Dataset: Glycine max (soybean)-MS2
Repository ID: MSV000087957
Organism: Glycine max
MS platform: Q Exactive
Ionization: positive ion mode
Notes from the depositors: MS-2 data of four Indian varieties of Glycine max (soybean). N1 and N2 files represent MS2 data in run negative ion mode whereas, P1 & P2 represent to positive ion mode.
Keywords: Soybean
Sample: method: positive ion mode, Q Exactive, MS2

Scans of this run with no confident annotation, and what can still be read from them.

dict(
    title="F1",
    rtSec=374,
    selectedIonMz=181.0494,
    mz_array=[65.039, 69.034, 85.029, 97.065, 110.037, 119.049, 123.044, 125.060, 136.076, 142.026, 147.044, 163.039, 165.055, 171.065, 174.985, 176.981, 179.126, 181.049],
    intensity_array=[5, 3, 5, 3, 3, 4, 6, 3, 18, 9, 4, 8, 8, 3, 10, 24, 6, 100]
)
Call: The ion is C9H9O4+.

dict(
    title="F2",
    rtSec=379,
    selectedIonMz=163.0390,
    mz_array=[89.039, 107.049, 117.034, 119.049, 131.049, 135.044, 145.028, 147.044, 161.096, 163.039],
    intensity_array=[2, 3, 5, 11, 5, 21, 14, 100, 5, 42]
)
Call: The ion is C9H7O3+.

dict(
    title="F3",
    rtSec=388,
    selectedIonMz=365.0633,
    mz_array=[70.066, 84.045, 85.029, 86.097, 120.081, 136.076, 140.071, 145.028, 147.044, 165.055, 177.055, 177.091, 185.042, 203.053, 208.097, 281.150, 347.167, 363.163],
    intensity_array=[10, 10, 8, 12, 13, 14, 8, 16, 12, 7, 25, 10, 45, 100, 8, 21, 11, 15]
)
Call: Probably not a sample metabolite as such: calcium adduct ion, CaC15H19NO5S+. Estimated probability 0.51.

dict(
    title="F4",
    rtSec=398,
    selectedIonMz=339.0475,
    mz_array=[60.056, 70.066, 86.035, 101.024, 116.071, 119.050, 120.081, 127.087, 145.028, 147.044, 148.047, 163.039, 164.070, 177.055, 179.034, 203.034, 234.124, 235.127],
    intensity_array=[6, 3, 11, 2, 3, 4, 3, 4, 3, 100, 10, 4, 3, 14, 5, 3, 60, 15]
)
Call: Ion C13H16KO8+, likely [M+K]+ of C13H16O8; structure open. Estimated probability 0.88.
Fragment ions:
179.034 = C9H7O4+
177.055 = C10H9O3+
163.039 = C9H7O3+
147.044 = C9H7O2+

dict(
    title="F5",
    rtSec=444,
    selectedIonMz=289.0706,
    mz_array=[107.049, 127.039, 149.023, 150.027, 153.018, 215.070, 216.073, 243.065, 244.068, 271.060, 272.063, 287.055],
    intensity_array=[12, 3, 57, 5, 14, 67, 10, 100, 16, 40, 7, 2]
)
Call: Likely Dihydrokaempferol, O=C1c2c(O)cc(O)cc2OC(c2ccc(O)cc2)C1O (C15H12O6, [M+H]+). Likely class: Flavonoids. Estimated probability 0.73.
Chance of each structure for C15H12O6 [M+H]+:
Dihydrokaempferol, O=C1c2c(O)cc(O)cc2OC(c2ccc(O)cc2)C1O 73%
none of these 27%
Fragment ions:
271.060 = C15H11O5+ loss of H2O
243.065 = C14H11O4+ loss of CH2O2
215.070 = C13H11O3+ loss of C2H2O3
153.018 = C7H5O4+
149.023 = C8H5O3+
107.049 = C7H7O+

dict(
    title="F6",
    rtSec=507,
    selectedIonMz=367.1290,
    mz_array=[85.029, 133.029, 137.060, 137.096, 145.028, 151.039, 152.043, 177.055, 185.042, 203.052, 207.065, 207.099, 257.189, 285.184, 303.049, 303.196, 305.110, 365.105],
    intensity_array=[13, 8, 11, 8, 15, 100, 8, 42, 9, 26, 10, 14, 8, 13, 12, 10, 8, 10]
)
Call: Best ion formula, uncertain: C20H19N2O5+. Estimated probability 0.56.
Fragment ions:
207.065 = C11H11O4+
177.055 = C10H9O3+
151.039 = C8H7O3+
145.028 = C9H5O2+
137.096 = C9H13O+
137.060 = C8H9O2+
133.029 = C8H5O2+
85.029 = C4H5O2+

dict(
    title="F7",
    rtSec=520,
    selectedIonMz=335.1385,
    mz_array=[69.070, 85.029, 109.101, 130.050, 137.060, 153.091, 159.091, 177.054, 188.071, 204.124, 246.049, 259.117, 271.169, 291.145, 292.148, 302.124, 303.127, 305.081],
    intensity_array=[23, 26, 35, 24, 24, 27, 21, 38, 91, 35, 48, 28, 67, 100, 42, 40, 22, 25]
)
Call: Probably not a sample metabolite as such: calcium adduct ion, CaC14H26NO4Na+. Estimated probability 0.56.

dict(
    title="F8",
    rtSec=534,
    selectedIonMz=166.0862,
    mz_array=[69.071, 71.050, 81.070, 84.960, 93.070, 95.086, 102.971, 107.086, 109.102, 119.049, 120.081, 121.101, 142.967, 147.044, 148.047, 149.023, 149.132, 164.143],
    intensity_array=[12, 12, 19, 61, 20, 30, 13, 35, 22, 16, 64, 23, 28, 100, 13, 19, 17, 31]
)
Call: Ion C9H12NO2+, likely [M+H]+ of C9H11NO2; structure open. Much of the strong signal is not assigned to this ion.

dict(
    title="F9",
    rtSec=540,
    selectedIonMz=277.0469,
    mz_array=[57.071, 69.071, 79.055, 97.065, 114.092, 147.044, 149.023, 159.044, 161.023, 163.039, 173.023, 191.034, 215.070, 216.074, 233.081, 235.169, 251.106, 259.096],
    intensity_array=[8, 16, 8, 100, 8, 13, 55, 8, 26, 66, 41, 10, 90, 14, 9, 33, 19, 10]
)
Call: Best ion formula, uncertain: C12H14KO5+. Estimated probability 0.64.
Fragment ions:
191.034 = C10H7O4+ loss of C2H7KO
163.039 = C9H7O3+
161.023 = C9H5O3+
159.044 = C10H7O2+
149.023 = C8H5O3+
147.044 = C9H7O2+
97.065 = C6H9O+
79.055 = C6H7+
69.071 = C5H9+
57.071 = C4H9+

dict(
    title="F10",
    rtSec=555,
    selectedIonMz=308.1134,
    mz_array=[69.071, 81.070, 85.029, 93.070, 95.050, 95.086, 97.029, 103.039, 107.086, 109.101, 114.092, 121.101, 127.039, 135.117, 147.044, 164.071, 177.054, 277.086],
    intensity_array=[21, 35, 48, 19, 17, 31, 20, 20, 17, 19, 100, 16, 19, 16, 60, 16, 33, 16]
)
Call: Best ion formula, uncertain: C15H18NO6+. This scan alone may not settle the call. Estimated probability 0.82.
Fragment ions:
177.054 = C10H9O3+
164.071 = C9H10NO2+
147.044 = C9H7O2+
135.117 = C10H15+
127.039 = C6H7O3+
121.101 = C9H13+
114.092 = C6H12NO+
109.101 = C8H13+
107.086 = C8H11+
103.039 = C4H7O3+
97.029 = C5H5O2+
95.086 = C7H11+
95.050 = C6H7O+
93.070 = C7H9+
85.029 = C4H5O2+
81.070 = C6H9+
69.071 = C5H9+

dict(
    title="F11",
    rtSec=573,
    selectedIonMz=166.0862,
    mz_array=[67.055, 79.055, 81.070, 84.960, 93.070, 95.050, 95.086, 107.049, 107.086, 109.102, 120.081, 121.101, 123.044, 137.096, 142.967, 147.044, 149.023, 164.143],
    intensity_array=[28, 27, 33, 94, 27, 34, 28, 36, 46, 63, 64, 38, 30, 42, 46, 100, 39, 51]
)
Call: The ion is C9H12NO2+.

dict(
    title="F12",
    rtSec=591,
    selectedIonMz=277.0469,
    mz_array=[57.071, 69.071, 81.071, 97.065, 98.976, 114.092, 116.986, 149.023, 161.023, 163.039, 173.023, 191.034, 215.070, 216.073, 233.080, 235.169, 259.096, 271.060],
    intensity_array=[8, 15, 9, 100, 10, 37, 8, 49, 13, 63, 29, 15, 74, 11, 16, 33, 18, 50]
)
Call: Best ion formula, uncertain: C12H14KO5+. Estimated probability 0.64.
Fragment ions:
191.034 = C10H7O4+ loss of C2H7KO
163.039 = C9H7O3+
161.023 = C9H5O3+
149.023 = C8H5O3+
97.065 = C6H9O+
81.071 = C6H9+
69.071 = C5H9+
57.071 = C4H9+

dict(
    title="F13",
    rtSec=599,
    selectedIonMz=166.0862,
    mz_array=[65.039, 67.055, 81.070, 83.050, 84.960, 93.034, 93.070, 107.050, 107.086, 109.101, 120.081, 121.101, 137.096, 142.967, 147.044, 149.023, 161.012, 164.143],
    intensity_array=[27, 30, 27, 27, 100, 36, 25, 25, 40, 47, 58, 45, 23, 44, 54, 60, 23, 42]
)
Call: Best ion formula, uncertain: C9H12NO2+.

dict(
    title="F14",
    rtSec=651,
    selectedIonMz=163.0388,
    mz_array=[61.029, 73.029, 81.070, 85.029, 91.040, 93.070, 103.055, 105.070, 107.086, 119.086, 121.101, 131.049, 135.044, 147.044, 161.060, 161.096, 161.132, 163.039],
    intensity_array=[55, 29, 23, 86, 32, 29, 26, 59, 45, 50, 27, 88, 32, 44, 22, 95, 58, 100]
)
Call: Best ion formula, uncertain: C9H7O3+. This spectrum alone may not be enough to confirm it.

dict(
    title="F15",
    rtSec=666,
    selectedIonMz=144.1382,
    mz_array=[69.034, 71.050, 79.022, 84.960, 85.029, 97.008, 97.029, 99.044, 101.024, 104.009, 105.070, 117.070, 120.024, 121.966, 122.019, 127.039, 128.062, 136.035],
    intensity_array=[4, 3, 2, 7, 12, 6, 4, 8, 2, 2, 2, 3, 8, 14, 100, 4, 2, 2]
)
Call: Best ion formula, uncertain: C8H18NO+. Much of the strong signal is not assigned to this ion.

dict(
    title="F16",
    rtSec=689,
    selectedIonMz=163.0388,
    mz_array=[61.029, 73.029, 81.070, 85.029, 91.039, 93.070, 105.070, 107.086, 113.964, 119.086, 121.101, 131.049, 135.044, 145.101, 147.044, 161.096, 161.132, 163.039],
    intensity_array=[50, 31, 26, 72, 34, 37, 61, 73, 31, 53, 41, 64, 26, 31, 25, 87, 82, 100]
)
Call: Best ion formula, uncertain: C9H7O3+. This spectrum alone may not be enough to confirm it.

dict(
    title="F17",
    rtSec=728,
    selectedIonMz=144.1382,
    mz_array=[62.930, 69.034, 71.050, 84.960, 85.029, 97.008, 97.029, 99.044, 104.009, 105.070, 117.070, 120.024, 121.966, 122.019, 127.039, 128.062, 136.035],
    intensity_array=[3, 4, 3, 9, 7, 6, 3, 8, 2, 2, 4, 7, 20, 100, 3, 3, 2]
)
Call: Best ion formula, uncertain: C8H18NO+. Much of the strong signal is not assigned to this ion.

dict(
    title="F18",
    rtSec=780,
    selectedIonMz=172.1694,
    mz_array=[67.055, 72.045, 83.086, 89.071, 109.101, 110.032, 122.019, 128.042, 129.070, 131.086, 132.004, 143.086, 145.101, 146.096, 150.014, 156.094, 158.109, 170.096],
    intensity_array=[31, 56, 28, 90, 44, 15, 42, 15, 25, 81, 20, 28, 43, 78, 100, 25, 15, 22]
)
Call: Ion C10H22NO+, likely [M+H]+ of C10H21NO; structure open. Much of the strong signal is not assigned to this ion.

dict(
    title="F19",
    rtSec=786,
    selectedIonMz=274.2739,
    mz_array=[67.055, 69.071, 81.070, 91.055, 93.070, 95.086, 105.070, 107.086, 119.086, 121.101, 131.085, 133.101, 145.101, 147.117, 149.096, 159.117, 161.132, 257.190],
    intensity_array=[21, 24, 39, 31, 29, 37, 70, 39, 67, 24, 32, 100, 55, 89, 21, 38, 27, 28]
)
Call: Ion C16H36NO2+, likely [M+NH4]+ of C16H32O2; structure open.

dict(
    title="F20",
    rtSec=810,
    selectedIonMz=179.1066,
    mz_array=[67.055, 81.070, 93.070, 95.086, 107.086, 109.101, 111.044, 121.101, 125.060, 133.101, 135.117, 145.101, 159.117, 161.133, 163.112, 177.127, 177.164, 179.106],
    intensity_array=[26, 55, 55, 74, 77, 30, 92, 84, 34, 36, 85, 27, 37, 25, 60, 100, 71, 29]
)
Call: The ion is C11H15O2+. Estimated probability 1.00.
Fragment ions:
179.106 = C11H15O2+ precursor
135.117 = C10H15+ loss of CO2
133.101 = C10H13+ loss of CH2O2
125.060 = C7H9O2+ loss of C4H6
121.101 = C9H13+ loss of C2H2O2
111.044 = C6H7O2+ loss of C5H8
109.101 = C8H13+ loss of C3H2O2
107.086 = C8H11+ loss of C3H4O2
95.086 = C7H11+ loss of C4H4O2
93.070 = C7H9+ loss of C4H6O2
81.070 = C6H9+ loss of C5H6O2
67.055 = C5H7+

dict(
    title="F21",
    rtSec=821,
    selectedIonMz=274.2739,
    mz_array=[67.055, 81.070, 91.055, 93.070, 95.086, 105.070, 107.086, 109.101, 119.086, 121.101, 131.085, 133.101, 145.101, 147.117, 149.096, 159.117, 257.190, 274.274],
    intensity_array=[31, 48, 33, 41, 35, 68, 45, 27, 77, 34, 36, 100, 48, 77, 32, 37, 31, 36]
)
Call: The ion is C16H36NO2+.

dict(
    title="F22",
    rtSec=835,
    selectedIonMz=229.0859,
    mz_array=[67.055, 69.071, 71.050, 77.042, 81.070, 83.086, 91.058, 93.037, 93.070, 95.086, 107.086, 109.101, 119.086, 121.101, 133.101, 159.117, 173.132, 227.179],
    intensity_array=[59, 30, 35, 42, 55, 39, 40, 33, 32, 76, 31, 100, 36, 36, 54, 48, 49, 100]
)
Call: Best ion formula, uncertain: C14H13O3+. This spectrum alone may not be enough to confirm it.

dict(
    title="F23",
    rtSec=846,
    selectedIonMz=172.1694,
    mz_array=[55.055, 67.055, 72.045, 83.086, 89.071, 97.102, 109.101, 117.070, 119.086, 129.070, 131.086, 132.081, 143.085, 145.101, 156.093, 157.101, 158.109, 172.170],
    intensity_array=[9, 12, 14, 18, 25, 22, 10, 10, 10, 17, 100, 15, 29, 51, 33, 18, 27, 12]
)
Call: Ion C10H22NO+, likely [M+H]+ of C10H21NO; structure open. Much of the strong signal is not assigned to this ion.

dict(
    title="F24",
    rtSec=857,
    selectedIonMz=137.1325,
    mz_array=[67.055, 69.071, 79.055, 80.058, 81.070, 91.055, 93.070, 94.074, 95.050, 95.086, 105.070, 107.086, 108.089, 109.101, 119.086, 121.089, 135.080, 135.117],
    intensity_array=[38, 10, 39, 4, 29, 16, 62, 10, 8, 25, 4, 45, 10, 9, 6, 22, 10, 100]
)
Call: The ion is C10H17+. Estimated probability 1.00.
Fragment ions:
109.101 = C8H13+ loss of C2H4
107.086 = C8H11+ loss of C2H6
95.086 = C7H11+ loss of C3H6
93.070 = C7H9+ loss of C3H8
81.070 = C6H9+ loss of C4H8
79.055 = C6H7+ loss of C4H10
69.071 = C5H9+ loss of C5H8
67.055 = C5H7+ loss of C5H10

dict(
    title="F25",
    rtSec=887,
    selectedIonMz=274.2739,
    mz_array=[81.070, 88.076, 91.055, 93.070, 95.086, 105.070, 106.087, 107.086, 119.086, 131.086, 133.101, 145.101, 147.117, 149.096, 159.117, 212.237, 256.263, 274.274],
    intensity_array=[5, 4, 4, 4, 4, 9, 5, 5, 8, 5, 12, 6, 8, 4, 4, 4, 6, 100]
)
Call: The ion is C16H36NO2+.

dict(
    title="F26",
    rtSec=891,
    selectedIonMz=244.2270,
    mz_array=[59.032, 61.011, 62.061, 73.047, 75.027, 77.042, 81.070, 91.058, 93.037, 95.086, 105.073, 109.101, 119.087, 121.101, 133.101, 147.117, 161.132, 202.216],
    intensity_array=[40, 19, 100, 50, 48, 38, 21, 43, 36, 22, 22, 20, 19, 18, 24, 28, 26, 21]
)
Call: Ion C14H30NO2+, likely [M+H]+ of C14H29NO2; structure open.

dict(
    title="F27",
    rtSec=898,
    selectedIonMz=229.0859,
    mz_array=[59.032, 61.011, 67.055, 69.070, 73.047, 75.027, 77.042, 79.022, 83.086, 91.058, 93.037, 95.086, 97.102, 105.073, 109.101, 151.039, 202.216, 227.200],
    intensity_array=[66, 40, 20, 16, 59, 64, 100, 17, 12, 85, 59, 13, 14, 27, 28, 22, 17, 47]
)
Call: Ion C14H13O3+, likely [M+H]+ of C14H12O3; structure open. Much of the strong signal is not assigned to this ion.
